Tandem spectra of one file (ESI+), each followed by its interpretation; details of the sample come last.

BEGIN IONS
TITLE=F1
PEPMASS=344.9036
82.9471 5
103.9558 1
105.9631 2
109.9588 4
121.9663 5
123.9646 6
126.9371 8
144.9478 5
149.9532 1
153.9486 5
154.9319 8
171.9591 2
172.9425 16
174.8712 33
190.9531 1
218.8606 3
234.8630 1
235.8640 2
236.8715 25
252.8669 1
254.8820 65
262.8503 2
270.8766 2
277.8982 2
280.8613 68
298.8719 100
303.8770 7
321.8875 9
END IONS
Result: Likely inorganic or metal-containing ion. Confidence 0.80.

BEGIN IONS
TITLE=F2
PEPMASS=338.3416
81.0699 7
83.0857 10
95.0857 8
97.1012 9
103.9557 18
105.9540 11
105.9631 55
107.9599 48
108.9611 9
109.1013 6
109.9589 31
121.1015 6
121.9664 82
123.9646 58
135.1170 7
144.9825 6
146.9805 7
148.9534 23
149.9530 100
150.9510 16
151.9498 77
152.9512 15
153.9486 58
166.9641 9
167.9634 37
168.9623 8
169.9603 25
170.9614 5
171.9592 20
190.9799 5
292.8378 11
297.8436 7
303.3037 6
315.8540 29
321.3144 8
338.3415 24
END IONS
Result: The ion is C22H44NO+. This scan alone may not settle the call. Some main peaks are unassigned, so the spectrum may be mixed.

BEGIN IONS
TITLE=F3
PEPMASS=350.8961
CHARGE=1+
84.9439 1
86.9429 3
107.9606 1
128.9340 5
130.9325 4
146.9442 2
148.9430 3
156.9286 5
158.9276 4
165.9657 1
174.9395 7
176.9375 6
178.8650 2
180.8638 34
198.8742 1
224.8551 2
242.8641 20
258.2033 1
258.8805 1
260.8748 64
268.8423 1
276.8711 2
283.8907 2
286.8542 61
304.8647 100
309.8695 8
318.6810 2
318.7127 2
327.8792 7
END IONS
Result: Likely inorganic or metal-containing ion. Confidence 0.80.

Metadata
MS platform: Q Exactive
Preparation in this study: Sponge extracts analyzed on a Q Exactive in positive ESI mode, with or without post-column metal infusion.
Method: positive mode, Fe/Cu/Zn infusion
Material: sponge extract
Project: 06102022 QE pos-mode
Tags: sponge, metal, halogen
